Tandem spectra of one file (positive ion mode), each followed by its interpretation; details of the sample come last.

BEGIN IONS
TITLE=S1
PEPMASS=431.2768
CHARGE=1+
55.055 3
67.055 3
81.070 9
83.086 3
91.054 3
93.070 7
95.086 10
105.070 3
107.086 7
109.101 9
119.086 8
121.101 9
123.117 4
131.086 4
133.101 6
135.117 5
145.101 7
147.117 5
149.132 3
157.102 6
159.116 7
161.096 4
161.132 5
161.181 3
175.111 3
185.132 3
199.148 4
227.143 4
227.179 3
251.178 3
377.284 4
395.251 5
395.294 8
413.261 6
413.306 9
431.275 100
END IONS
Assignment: Best ion formula, uncertain: C24H40NaO5+. (p = 0.76). Retention 4.3 min.
Possible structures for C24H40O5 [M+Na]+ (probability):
cholic acid, CC(CCC(=O)O)C1CCC2C3C(O)CC4CC(O)CCC4(C)C3CC(O)C12C, p=11%
3alpha,11beta,12beta-Trihydroxy-5beta-cholan-24-oic Acid, CC(CCC(=O)O)C1CCC2C3CCC4CC(O)CCC4(C)C3C(O)C(O)C12C, p=6%
1,3,12-Trihydroxycholan-24-oic acid, CC(CCC(=O)O)C1CCC2C3CCC4CC(O)CC(O)C4(C)C3CC(O)C12C, p=4%
CC(CCC(=O)O)C1(O)CCC2C3C(O)CC4CC(O)CCC4(C)C3CCC21C, p=3%
none of these, p=76%
Assigned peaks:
55.055: C4H7+
67.055: C5H7+
81.070: C6H9+
83.086: C6H11+
91.054: C7H7+
93.070: C7H9+
95.086: C7H11+
105.070: C8H9+
107.086: C8H11+
109.101: C8H13+
119.086: C9H11+
121.101: C9H13+
123.117: C9H15+
131.086: C10H11+
133.101: C10H13+
135.117: C10H15+
145.101: C11H13+
147.117: C11H15+
149.132: C11H17+
157.102: C12H13+
159.116: C12H15+
161.096: C11H13O+
175.111: C12H15O+
199.148: C15H19+
227.143: C16H19O+
227.179: C17H23+
431.275: C24H40NaO5+ precursor

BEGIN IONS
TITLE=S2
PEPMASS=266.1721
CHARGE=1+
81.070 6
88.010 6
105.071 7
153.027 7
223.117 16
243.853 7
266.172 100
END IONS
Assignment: The ion is C13H25NNaO3+. Another ion of the same compound would help confirm this. Retention 4.3 min.

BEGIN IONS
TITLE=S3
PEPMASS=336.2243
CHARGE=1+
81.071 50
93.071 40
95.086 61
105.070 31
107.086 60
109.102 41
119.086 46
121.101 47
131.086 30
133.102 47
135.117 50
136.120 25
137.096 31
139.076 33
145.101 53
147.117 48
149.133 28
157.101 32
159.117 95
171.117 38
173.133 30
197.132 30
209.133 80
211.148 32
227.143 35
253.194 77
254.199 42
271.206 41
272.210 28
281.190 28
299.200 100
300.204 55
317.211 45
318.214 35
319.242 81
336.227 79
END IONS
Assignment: C20H31O4+; most likely C20H30O4 as [M+H]+. No structure assigned. What was isolated is the M+1 isotope of that ion. (p = 0.74). Retention 4.4 min.

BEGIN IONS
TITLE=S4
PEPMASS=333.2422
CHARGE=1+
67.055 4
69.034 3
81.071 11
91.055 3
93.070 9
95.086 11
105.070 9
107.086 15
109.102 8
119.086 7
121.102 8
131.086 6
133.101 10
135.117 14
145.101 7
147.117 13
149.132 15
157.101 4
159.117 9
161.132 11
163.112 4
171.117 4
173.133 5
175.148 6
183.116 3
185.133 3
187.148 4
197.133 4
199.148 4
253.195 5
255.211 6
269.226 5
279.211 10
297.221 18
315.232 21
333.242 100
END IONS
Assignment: [M+H]+ of C21H32O3; a weak lead is Alfaxalone, CC(=O)C1CCC2C3CCC4CC(O)CCC4(C)C3C(=O)CC12C or something close to it. Class: Steroids and steroid derivatives. (p = 0.67). Retention 4.4 min.
Possible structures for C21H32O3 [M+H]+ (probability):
Alfaxalone, CC(=O)C1CCC2C3CCC4CC(O)CCC4(C)C3C(=O)CC12C, p=29%
CC(=O)C1CCC2C3CCC4CC(O)CCC4(C)C3C3OC3C12C, p=7%
CC(=O)C1CCC2C3CCC4CC(O)CCC4(C)C34OC4CC12C, p=5%
CC1OC2C(=O)C3C(CCC4CC(O)CCC43C)C3CCC1C23C, p=5%
CC(=O)C1CCC2C3CCC4CCC(O)CC4(C)C3C(=O)CC12C, p=5%
none of these, p=49%
Assigned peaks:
67.055: C5H7+
69.034: C4H5O+
81.071: C6H9+
91.055: C7H7+
93.070: C7H9+
95.086: C7H11+
105.070: C8H9+
107.086: C8H11+
109.102: C8H13+
119.086: C9H11+
121.102: C9H13+
131.086: C10H11+
133.101: C10H13+
135.117: C10H15+
145.101: C11H13+
147.117: C11H15+
149.132: C11H17+
157.101: C12H13+
159.117: C12H15+
161.132: C12H17+
163.112: C11H15O+
171.117: C13H15+
173.133: C13H17+
175.148: C13H19+
183.116: C14H15+
185.133: C14H17+
187.148: C14H19+
199.148: C15H19+
253.195: C19H25+ (loss of C2H8O3)
255.211: C19H27+ (loss of C2H6O3)
269.226: C20H29+ (loss of CH2O2 + H2O)
279.211: C21H27+ (loss of 3 H2O)
315.232: C21H31O2+ (loss of H2O)
333.242: C21H33O3+ precursor

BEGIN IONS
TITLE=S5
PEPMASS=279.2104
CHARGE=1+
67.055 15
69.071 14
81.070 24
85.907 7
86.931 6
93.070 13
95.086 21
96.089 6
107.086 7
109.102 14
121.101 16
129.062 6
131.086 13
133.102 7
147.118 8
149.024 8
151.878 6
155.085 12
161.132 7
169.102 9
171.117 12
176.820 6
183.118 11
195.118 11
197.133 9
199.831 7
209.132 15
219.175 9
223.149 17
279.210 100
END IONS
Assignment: Precursor loses C4H8 to 223.149. Fragments with one fitting formula: 171.117 C13H15+, 169.102 C13H13+, 161.132 C12H17+, 133.102 C10H13+, 131.086 C10H11+, 121.101 C9H13+, 109.102 C8H13+, 107.086 C8H11+, 93.070 C7H9+, 81.070 C6H9+, 69.071 C5H9+, 67.055 C5H7+. Retention 4.3 min.

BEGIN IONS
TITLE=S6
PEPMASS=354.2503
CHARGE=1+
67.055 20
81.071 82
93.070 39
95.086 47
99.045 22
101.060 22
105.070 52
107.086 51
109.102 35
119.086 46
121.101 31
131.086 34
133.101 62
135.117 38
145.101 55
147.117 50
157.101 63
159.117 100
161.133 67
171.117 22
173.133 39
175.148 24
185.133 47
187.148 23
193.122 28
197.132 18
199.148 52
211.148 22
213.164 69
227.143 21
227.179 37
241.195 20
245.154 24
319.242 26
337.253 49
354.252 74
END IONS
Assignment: Fragments with one fitting formula: 173.133 C13H17+, 171.117 C13H15+, 161.133 C12H17+, 159.117 C12H15+, 157.101 C12H13+, 147.117 C11H15+, 145.101 C11H13+, 135.117 C10H15+, 133.101 C10H13+, 131.086 C10H11+, 121.101 C9H13+, 119.086 C9H11+, 109.102 C8H13+, 107.086 C8H11+, 105.070 C8H9+, 101.060 C5H9O2+, 99.045 C5H7O2+, 95.086 C7H11+, 93.070 C7H9+, 81.071 C6H9+. Retention 4.3 min.

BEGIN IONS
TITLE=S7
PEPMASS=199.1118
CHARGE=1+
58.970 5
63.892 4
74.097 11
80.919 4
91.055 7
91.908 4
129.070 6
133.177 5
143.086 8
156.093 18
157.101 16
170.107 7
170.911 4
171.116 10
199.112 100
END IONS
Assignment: Best ion formula, uncertain: C14H15O+. A better scan would help confirm this. (p = 0.73). Retention 4.4 min.
Assigned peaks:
91.055: C7H7+
129.070: C10H9+ (loss of C4H6O)
143.086: C11H11+ (loss of C3H4O)
156.093: C12H12+•
157.101: C12H13+ (loss of C2H2O)
171.116: C13H15+ (loss of CO)
199.112: C14H15O+ precursor

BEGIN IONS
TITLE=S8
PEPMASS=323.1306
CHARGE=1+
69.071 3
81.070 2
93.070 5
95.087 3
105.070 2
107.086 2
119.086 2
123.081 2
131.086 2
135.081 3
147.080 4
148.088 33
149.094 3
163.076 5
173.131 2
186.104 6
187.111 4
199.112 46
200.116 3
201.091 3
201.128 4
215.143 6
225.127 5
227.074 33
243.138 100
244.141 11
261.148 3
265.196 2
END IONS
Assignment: Ranked ion formulas (unconfirmed): C17H23O4S+, score 0.19. Retention 4.4 min.

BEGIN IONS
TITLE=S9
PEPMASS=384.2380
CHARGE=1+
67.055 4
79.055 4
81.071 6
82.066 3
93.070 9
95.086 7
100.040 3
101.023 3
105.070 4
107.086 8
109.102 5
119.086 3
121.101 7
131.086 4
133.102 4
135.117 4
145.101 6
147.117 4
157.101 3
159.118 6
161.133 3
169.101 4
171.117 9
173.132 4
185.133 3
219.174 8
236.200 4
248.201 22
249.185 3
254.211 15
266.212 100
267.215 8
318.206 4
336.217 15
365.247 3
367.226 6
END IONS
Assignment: Best ion formula, uncertain: C20H34NO6+. (p = 0.76). Retention 4.2 min.
Assigned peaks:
81.071: C6H9+
93.070: C7H9+
95.086: C7H11+
105.070: C8H9+
107.086: C8H11+
109.102: C8H13+
121.101: C9H13+
133.102: C10H13+
145.101: C11H13+
159.118: C12H15+
171.117: C13H15+
173.132: C13H17+
219.174: C15H23O+
248.201: C16H26NO+
266.212: C16H28NO2+
318.206: C19H28NO3+ (loss of CH6O3)
336.217: C19H30NO4+ (loss of CH4O2)

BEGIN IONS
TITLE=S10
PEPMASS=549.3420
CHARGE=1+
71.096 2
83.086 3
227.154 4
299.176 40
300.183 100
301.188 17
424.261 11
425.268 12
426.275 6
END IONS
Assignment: Best ion formula, uncertain: C32H45N4O4+. A better scan would help confirm this. Retention 4.3 min.

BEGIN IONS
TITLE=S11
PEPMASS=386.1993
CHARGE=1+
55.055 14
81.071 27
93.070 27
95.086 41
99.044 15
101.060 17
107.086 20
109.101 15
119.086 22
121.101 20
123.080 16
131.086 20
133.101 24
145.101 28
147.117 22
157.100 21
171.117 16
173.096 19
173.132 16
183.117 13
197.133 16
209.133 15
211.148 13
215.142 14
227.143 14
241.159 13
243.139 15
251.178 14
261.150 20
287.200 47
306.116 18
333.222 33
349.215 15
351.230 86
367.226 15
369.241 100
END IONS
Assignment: Fragments with one fitting formula: 173.132 C13H17+, 171.117 C13H15+, 147.117 C11H15+, 145.101 C11H13+, 133.101 C10H13+, 131.086 C10H11+, 123.080 C8H11O+, 121.101 C9H13+, 119.086 C9H11+, 109.101 C8H13+, 107.086 C8H11+, 101.060 C5H9O2+, 99.044 C5H7O2+, 95.086 C7H11+, 93.070 C7H9+, 81.071 C6H9+. Retention 4.4 min.

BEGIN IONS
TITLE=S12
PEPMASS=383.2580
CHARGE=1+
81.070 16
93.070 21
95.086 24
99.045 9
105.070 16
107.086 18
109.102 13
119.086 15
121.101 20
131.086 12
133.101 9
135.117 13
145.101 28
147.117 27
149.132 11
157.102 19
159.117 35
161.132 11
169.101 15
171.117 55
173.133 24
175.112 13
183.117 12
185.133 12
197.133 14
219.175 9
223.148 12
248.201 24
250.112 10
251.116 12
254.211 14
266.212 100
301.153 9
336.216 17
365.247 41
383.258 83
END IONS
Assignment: The ion is C25H35O3+. (p = 0.97). Retention 4.3 min.
Assigned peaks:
81.070: C6H9+
93.070: C7H9+
95.086: C7H11+
99.045: C5H7O2+
105.070: C8H9+
107.086: C8H11+
109.102: C8H13+
119.086: C9H11+
121.101: C9H13+
131.086: C10H11+
133.101: C10H13+
135.117: C10H15+
145.101: C11H13+
147.117: C11H15+
149.132: C11H17+
157.102: C12H13+
159.117: C12H15+
161.132: C12H17+
169.101: C13H13+
171.117: C13H15+
173.133: C13H17+
175.112: C12H15O+
183.117: C14H15+
185.133: C14H17+
197.133: C15H17+
219.175: C15H23O+
223.148: C17H19+
365.247: C25H33O2+ (loss of H2O)
383.258: C25H35O3+ precursor

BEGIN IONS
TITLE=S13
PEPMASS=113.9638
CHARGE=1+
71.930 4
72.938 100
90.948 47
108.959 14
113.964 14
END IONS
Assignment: Probably not a sample metabolite as such: iron adduct ion, FeC2H4NO+. (p = 0.97). Retention 4.3 min.

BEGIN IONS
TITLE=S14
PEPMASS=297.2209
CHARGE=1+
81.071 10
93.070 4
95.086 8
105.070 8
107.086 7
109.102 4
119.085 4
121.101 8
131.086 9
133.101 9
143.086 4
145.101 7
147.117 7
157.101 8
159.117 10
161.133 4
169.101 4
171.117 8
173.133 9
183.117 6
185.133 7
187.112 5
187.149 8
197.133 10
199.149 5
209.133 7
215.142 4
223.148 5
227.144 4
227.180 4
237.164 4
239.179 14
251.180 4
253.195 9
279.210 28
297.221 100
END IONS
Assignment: The ion is C21H29O+. Class: Steroids and steroid derivatives. (p = 1.00). Retention 4.3 min.
Possible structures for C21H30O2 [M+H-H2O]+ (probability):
16-Dehydropregnenolone, CC(=O)C1=CCC2C3CC=C4CC(O)CCC4(C)C3CCC12C, p=15%
3alpha-Ethynyl-3-hydroxy-5alpha-androstan-17-one, C#CC1(O)CCC2(C)C(CCC3C4CCC(=O)C4(C)CCC32)C1, p=6%
17-alpha-Pregn-5-en-20-yne-3-beta,17-beta-diol, C#CC1(O)CCC2C3CC=C4CC(O)CCC4(C)C3CCC21C, p=5%
C#CCC12CCC3C(CCC4CC(O)CCC43C)C1CCC2=O, p=5%
CC12CCC3C(CC=C4CC(O)CCC43C)C1CCC2=CC=O, p=4%
none of these, p=65%
Assigned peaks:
81.071: C6H9+
93.070: C7H9+
95.086: C7H11+
105.070: C8H9+
107.086: C8H11+
109.102: C8H13+
119.085: C9H11+
121.101: C9H13+
131.086: C10H11+
133.101: C10H13+
143.086: C11H11+
145.101: C11H13+
147.117: C11H15+
157.101: C12H13+
159.117: C12H15+
161.133: C12H17+
169.101: C13H13+
171.117: C13H15+
173.133: C13H17+
183.117: C14H15+
185.133: C14H17+
187.112: C13H15O+
187.149: C14H19+
197.133: C15H17+
199.149: C15H19+ (loss of C6H10O)
209.133: C16H17+ (loss of C5H12O)
223.148: C17H19+ (loss of C4H10O)
227.144: C16H19O+ (loss of C5H10)
227.180: C17H23+ (loss of C4H6O)
237.164: C18H21+ (loss of C3H8O)
239.179: C18H23+ (loss of C3H6O)
251.180: C19H23+ (loss of C2H6O)
253.195: C19H25+ (loss of C2H4O)
297.221: C21H29O+ precursor

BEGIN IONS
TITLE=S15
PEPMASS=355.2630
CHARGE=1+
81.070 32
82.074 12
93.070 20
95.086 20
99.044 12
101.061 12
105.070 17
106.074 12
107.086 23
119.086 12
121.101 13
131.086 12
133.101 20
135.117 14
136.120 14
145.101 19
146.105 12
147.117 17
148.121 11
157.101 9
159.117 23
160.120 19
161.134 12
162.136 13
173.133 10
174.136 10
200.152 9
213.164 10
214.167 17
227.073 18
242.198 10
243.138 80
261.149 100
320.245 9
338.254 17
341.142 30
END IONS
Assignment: C24H35O2+; most likely C24H38O4 as [M+H-2H2O]+. No structure assigned. Class: Steroids and steroid derivatives. A better scan would help confirm this. (p = 0.78). Retention 4.4 min.
Possible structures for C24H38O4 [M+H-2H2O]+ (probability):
Apocholic acid, CC(CCC(=O)O)C1CCC2=C3CCC4CC(O)CCC4(C)C3CC(O)C21C, p=25%
3a,7k-chenodeoxy-cholic-acid, CC(CCC(=O)O)C1CCC2C3C(=O)CC4CC(O)CCC4(C)C3CCC12C, p=9%
7alpha,12alpha-Dihydroxy-5beta-chol-3-en-24-oic Acid, CC(CCC(=O)O)C1CCC2C3C(O)CC4C=CCCC4(C)C3CC(O)C12C, p=6%
none of these, p=60%
Assigned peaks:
81.070: C6H9+
93.070: C7H9+
95.086: C7H11+
99.044: C5H7O2+
101.061: C5H9O2+
105.070: C8H9+
107.086: C8H11+
119.086: C9H11+
121.101: C9H13+
131.086: C10H11+
133.101: C10H13+
135.117: C10H15+
145.101: C11H13+
147.117: C11H15+
157.101: C12H13+
159.117: C12H15+
161.134: C12H17+
173.133: C13H17+
213.164: C16H21+
243.138: C16H19O2+

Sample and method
Species: Rattus norvegicus
MS platform: Q Exactive
Study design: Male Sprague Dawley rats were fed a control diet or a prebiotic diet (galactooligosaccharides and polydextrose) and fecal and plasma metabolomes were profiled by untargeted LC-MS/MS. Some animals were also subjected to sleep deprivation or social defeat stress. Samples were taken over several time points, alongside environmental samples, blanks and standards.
Sample metadata: time: time point 4; material: feces; sleep: ad libitum; strain: Sprague Dawley; method: C18 reverse phase, positive mode, Q Exactive; latitude and longitude as deposited: 42.06 N, 87.67 W; extract: methanol-water methanol-water (1:1); treatment: prebiotic diet (GOS and polydextrose)
Dataset: ONR Primary - Stool and Plasma
